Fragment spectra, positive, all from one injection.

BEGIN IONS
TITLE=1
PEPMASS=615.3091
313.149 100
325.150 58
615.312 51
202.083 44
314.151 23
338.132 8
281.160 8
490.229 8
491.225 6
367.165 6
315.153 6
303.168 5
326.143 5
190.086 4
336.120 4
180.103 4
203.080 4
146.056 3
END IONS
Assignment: Likely Urobilinogen, CCC1=C(C)C(Cc2[nH]c(Cc3[nH]c(CC4NC(=O)C(C)=C4CC)c(C)c3CCC(=O)O)c(CCC(=O)O)c2C)NC1=O (C33H44N4O6, [M+Na]+). Estimated probability 0.72. RT = 5.7 min.
Possible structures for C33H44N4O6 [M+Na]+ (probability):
Urobilinogen, CCC1=C(C)C(Cc2[nH]c(Cc3[nH]c(CC4NC(=O)C(C)=C4CC)c(C)c3CCC(=O)O)c(CCC(=O)O)c2C)NC1=O, p=72%
CCC1=C(C)C(Cc2[nH]c(Cc3[nH]c(CC4NC(=O)C(CC)=C4C)c(C)c3CCC(=O)O)c(CCC(=O)O)c2C)NC1=O, p=8%
none of these, p=20%

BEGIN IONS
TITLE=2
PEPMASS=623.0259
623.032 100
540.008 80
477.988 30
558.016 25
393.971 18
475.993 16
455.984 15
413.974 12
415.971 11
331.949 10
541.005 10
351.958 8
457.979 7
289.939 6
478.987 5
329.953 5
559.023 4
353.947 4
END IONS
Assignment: Reads as inorganic or metal-containing ion. Estimated probability 0.80. RT = 5.8 min

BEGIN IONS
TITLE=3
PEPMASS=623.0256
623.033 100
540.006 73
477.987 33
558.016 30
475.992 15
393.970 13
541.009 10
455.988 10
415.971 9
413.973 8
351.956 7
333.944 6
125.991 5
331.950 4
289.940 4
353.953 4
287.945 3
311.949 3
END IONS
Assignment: Reads as inorganic or metal-containing ion. Estimated probability 0.80. RT = 6.4 min

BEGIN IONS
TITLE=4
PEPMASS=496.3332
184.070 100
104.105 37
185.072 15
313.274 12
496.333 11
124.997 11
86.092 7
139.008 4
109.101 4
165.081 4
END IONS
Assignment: Ion formula C24H51NO7P+; adduct and structure open. RT = 6.7 min

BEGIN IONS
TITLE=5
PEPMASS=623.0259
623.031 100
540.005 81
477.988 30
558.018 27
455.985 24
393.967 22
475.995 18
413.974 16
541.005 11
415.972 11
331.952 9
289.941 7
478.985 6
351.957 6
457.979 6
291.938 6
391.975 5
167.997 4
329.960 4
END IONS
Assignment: Reads as inorganic or metal-containing ion. Estimated probability 0.80. RT = 6.9 min

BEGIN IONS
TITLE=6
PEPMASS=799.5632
355.262 100 C24H35O2+
356.265 20
357.267 11
373.272 10 C24H37O3+
727.530 9 C48H71O5+ (H8O4 lost)
745.543 9 C48H73O6+ (3 H2O lost)
353.242 7
728.527 7
337.252 6 C24H33O+
245.152 6 C16H21O2+
374.266 5
764.549 4
356.227 4
763.547 4 C48H75O7+ (2 H2O lost)
293.215 4
482.663 4
709.534 3
END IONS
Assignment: Tentatively CC(CCC(=O)OC1CCC2(C)C(C1)CC(O)C1C2CC(O)C2(C)C(C(C)CCC(=O)O)CCC12)C1CCC2C3C(O)CC4CC(O)CCC4(C)C3CC(O)C12C or a related isomer (C48H78O9, [M+H]+). Estimated probability 0.51. RT = 7.0 min.
Possible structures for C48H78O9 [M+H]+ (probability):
CC(CCC(=O)OC1CCC2(C)C(C1)CC(O)C1C2CC(O)C2(C)C(C(C)CCC(=O)O)CCC12)C1CCC2C3C(O)CC4CC(O)CCC4(C)C3CC(O)C12C, p=25%
CC(CCC(=O)OC(=O)CCC(C)C1CCC2C3C(O)CC4CC(O)CCC4(C)C3CC(O)C12C)C1CCC2C3C(O)CC4CC(O)CCC4(C)C3CC(O)C12C, p=25%
none of these, p=50%

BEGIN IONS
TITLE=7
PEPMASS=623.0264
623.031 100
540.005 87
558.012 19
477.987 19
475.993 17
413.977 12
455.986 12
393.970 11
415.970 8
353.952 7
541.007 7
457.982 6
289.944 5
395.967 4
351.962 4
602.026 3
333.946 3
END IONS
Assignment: Reads as inorganic or metal-containing ion. Estimated probability 0.80. RT = 7.4 min

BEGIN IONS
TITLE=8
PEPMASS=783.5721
357.277 100 C24H37O2+
355.261 74 C24H35O2+
373.269 33 C24H37O3+
356.264 23
358.281 17
729.576 12
730.550 10
374.270 8
355.227 6 C23H31O3+
339.265 6 C24H35O+
689.976 6
358.238 6
321.258 5 C24H33+
359.285 5
261.186 5 C17H25O2+
389.275 4
391.035 4
748.593 4
201.159 4
END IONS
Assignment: Ion formula probably C48H79O8+. This scan alone may not settle the call. Estimated probability 0.71. RT = 7.9 min.
Possible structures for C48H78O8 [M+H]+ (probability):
CC(CCC(=O)O)C1CCC2C3C(O)CC4CC(OC(=O)CCC(C)C5CCC6C7C(O)CC8CC(O)CCC8(C)C7CC(O)C56C)CCC4(C)C3CCC12C, p=27%
CC(CCC(=O)OC1CCC2(C)C(C1)CC(O)C1C2CC(O)C2(C)C(C(C)CCC(=O)O)CCC12)C1CCC2C3CCC4CC(O)CCC4(C)C3CC(O)C12C, p=7%
CC(CCC(=O)OC1CCC2(C)C(C1)CC(O)C1C2CC(O)C2(C)C(C(C)CCC(=O)O)CCC12)C1CCC2C3C(O)CC4CC(O)CCC4(C)C3CCC12C, p=4%
none of these, p=62%

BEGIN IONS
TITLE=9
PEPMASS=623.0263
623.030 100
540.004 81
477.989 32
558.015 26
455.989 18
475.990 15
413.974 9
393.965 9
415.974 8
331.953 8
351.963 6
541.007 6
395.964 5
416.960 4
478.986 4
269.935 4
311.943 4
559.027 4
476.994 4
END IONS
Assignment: Reads as inorganic or metal-containing ion. Estimated probability 0.80. RT = 7.9 min

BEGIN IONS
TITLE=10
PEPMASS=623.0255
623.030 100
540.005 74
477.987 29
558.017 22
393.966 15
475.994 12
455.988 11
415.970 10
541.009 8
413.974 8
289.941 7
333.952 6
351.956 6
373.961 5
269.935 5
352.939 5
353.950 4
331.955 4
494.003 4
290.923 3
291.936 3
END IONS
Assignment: Reads as inorganic or metal-containing ion. Estimated probability 0.80. RT = 8.5 min

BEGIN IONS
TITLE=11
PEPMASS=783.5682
355.262 100 C24H35O2+
357.276 30 C24H37O2+
356.264 26
373.272 11 C24H37O3+
358.281 10
729.548 7 C48H73O5+ (3 H2O lost)
711.558 4 C45H75O6+ (C3H4O2 lost)
123.115 4
247.176 4
374.273 3
135.114 3
766.553 3
337.246 3
END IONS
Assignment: Tentatively CC(CCC(=O)O)C1CCC2C3C(O)CC4CC(OC(=O)CCC(C)C5CCC6C7C(O)CC8CC(O)CCC8(C)C7CC(O)C56C)CCC4(C)C3CCC12C or a related isomer (C48H78O8, [M+H]+). Estimated probability 0.51. RT = 8.6 min.
Possible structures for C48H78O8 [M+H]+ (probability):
CC(CCC(=O)O)C1CCC2C3C(O)CC4CC(OC(=O)CCC(C)C5CCC6C7C(O)CC8CC(O)CCC8(C)C7CC(O)C56C)CCC4(C)C3CCC12C, p=35%
CC(CCC(=O)OC1CCC2(C)C(C1)CC(O)C1C2CC(O)C2(C)C(C(C)CCC(=O)O)CCC12)C1CCC2C3CCC4CC(O)CCC4(C)C3CC(O)C12C, p=12%
CC(CCC(=O)OC1CCC2(C)C(C1)CC(O)C1C2CC(O)C2(C)C(C(C)CCC(=O)O)CCC12)C1CCC2C3C(O)CC4CC(O)CCC4(C)C3CCC12C, p=7%
none of these, p=46%

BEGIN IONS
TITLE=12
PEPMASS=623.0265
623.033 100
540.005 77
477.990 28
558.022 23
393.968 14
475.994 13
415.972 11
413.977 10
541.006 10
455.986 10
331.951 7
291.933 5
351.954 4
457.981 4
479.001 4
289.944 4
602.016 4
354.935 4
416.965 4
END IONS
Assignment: Reads as inorganic or metal-containing ion. Estimated probability 0.80. RT = 9.0 min

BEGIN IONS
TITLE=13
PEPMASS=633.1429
633.150 100
356.067 4
355.071 3 C8H19O15+
357.068 3 C11H17O13+
80.946 3
360.028 2
184.887 2
301.062 2
299.066 2 C18H12NaO3+
286.006 2
358.065 1
284.813 1
349.150 1
END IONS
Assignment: Ion formula probably C27H30NaO16+. Estimated probability 0.71. RT = 9.4 min.
Possible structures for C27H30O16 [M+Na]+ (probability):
RUTIN, CC1OC(OCC2OC(Oc3c(-c4ccc(O)c(O)c4)oc4cc(O)cc(O)c4c3=O)C(O)C(O)C2O)C(O)C(O)C1O, p=14%
none of these, p=86%

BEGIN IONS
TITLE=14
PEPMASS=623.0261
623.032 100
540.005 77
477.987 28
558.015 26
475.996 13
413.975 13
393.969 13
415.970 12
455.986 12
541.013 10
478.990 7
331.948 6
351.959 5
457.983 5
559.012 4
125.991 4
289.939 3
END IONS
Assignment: Reads as inorganic or metal-containing ion. Estimated probability 0.80. RT = 9.5 min

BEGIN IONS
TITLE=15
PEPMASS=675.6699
338.340 100 C22H44NO+
321.314 26 C22H41O+
339.346 22
303.301 22 C17H39N2O2+
121.098 9 C4H13N2O2+
322.313 7 C21H40NO+
135.115 6 C10H15+
128.103 6
81.070 6 C6H9+
296.298 6 C19H38NO+
139.144 5
212.198 5
142.120 5
304.301 5
125.129 5
95.084 4
167.142 4 C11H19O+
109.100 4 C8H13+
181.155 4
114.090 4 C6H12NO+
111.115 4
198.186 4
137.129 4
97.099 4
268.260 4
240.231 4
80.947 3
195.173 3
END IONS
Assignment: Ion formula probably C44H87N2O2+. This scan alone may not settle the call. Estimated probability 0.82. RT = 9.9 min

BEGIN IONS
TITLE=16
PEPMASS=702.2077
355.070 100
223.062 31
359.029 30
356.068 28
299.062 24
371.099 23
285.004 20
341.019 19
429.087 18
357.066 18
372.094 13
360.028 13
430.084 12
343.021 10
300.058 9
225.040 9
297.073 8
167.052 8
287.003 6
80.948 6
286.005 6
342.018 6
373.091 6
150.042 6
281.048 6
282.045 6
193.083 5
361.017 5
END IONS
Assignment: Reads as siloxane background ion. Estimated probability 0.95. RT = 10.0 min

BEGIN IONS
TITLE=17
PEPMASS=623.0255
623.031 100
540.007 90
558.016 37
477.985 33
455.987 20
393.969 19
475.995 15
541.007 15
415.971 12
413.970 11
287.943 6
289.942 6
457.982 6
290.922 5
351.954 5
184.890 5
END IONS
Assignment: Reads as inorganic or metal-containing ion. Estimated probability 0.80. RT = 10.1 min

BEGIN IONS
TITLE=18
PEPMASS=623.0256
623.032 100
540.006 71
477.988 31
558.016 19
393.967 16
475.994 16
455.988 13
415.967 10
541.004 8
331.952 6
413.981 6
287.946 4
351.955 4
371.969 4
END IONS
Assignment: Reads as inorganic or metal-containing ion. Estimated probability 0.80. RT = 10.6 min

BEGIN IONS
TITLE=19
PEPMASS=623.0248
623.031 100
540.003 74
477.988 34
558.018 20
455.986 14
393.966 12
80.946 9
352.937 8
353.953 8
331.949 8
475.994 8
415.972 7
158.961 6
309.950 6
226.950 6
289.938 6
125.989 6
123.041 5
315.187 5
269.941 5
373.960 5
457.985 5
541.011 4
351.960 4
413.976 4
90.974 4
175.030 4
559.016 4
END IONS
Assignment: Reads as inorganic or metal-containing ion. Estimated probability 0.80. RT = 11.1 min

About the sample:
Source: Homo sapiens
Mass spectrometer: maXis
Clinical group: Crohn's disease
Material: feces
Dataset: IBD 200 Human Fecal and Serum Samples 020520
